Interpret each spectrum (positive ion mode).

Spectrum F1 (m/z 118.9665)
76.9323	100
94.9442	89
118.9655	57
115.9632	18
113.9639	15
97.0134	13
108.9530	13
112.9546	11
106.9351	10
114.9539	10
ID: Reads as inorganic or metal-containing ion. RT 5.0 min.

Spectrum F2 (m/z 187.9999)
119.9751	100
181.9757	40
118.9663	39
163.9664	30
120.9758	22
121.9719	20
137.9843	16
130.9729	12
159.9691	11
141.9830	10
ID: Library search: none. No formula scored well. Mass differences fit C2H4 to 159.9691. RT 5.1 min.

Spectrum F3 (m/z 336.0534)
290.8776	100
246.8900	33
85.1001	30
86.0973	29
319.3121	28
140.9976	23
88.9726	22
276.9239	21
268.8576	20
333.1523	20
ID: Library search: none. No formula scored well. RT 5.1 min.

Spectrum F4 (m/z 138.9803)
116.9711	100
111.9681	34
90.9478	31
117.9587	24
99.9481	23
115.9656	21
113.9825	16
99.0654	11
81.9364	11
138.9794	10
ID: Reads as inorganic or metal-containing ion. RT 5.1 min.

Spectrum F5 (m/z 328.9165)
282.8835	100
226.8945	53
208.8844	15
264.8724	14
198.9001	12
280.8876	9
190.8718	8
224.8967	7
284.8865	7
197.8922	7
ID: Reads as inorganic or metal-containing ion. RT 5.1 min.

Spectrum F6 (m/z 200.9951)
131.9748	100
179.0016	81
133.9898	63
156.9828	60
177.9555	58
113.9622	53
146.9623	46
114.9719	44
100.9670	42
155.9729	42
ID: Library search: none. No formula scored well. Mass differences fit CH3NO to 155.9729, 3 H2O to 146.9623. RT 5.1 min.

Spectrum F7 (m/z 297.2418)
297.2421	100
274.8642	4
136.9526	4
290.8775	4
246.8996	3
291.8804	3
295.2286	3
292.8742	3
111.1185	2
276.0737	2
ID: Ion formula probably C18H33O3+. RT 5.1 min.

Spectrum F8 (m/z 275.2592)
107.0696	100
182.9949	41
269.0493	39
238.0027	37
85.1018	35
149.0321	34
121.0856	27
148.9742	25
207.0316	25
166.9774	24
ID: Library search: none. No formula scored well. RT 5.1 min.

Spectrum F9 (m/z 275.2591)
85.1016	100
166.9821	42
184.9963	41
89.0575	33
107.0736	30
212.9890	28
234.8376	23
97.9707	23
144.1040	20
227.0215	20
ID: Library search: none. No formula scored well. RT 5.2 min.

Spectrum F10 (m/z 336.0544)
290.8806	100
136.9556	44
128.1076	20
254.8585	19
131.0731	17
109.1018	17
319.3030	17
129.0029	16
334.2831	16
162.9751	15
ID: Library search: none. No formula scored well. RT 5.2 min.

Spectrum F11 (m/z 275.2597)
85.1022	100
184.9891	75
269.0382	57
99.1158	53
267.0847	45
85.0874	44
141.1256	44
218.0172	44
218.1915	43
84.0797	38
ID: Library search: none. No formula scored well. RT 5.2 min.

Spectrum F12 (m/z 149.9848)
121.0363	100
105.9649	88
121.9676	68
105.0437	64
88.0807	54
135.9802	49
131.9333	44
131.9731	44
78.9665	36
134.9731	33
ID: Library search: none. No formula scored well. Mass differences fit H2O to 131.9731. RT 5.2 min.

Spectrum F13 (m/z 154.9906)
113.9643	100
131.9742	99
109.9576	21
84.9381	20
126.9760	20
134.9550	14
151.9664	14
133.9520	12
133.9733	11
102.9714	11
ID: Reads as inorganic or metal-containing ion. A better scan would help confirm this. RT 5.2 min.

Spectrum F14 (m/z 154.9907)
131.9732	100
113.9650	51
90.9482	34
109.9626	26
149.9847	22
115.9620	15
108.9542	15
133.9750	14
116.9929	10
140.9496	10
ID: Reads as inorganic or metal-containing ion. A better scan would help confirm this. RT 5.2 min.

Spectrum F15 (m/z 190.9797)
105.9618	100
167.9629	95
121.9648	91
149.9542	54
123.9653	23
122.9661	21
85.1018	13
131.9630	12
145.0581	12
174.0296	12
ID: Reads as inorganic or metal-containing ion. RT 5.2 min.

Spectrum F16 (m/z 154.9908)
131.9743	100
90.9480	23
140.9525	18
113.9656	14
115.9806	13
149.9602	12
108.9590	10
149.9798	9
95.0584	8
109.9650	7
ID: Reads as inorganic or metal-containing ion. RT 5.3 min.

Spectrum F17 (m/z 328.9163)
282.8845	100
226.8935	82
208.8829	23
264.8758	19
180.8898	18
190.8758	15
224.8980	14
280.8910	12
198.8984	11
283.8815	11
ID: Reads as inorganic or metal-containing ion. RT 5.3 min.

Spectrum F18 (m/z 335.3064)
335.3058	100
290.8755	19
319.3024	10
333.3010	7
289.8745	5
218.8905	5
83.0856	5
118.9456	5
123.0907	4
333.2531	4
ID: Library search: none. No formula scored well. RT 5.3 min.

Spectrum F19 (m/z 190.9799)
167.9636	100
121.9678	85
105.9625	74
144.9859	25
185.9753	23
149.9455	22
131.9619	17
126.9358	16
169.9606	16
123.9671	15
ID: Reads as inorganic or metal-containing ion. A better scan would help confirm this. RT 5.3 min.

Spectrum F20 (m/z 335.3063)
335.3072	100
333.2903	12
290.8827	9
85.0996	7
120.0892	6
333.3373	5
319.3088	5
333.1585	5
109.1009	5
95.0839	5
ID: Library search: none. No formula scored well. RT 5.4 min.

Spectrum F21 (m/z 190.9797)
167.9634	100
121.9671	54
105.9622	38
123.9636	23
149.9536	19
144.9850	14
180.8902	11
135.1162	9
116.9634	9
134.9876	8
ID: Reads as inorganic or metal-containing ion. RT 5.4 min.

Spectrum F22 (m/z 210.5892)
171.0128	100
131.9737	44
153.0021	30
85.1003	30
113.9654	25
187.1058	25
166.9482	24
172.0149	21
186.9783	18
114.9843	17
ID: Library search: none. No formula scored well. RT 5.4 min.

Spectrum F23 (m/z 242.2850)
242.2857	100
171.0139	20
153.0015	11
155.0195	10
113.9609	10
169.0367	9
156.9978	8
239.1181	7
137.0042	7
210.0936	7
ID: Ion formula probably C16H36N+. RT 5.4 min.

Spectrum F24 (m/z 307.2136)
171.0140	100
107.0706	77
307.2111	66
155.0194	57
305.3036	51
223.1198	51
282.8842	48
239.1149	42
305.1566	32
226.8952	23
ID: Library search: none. No formula scored well. RT 5.4 min.

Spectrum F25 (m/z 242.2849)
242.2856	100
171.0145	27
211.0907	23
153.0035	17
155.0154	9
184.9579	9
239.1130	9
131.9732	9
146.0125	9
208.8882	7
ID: Ion formula probably C16H36N+. RT 5.4 min.

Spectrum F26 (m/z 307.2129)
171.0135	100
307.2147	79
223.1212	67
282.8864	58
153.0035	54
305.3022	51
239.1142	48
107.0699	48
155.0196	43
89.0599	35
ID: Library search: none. No formula scored well. RT 5.4 min.

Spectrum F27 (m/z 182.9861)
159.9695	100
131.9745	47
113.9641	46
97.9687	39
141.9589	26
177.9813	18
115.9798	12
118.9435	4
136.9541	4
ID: Reads as inorganic or metal-containing ion. RT 5.4 min.

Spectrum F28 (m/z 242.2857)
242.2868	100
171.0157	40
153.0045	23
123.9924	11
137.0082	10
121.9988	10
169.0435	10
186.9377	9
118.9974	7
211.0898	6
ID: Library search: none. No formula scored well. RT 5.4 min.

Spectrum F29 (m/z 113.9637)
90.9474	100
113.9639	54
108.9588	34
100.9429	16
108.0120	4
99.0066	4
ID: Reads as inorganic or metal-containing ion. RT 5.5 min.

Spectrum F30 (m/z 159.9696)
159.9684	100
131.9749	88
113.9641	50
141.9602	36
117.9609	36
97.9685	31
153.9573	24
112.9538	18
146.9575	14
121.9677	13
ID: Ion formula probably C4H2NO4S+. RT 5.5 min.

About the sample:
MS platform: maXis
Run type: blank
Dataset: AMG 500 09202016
MassIVE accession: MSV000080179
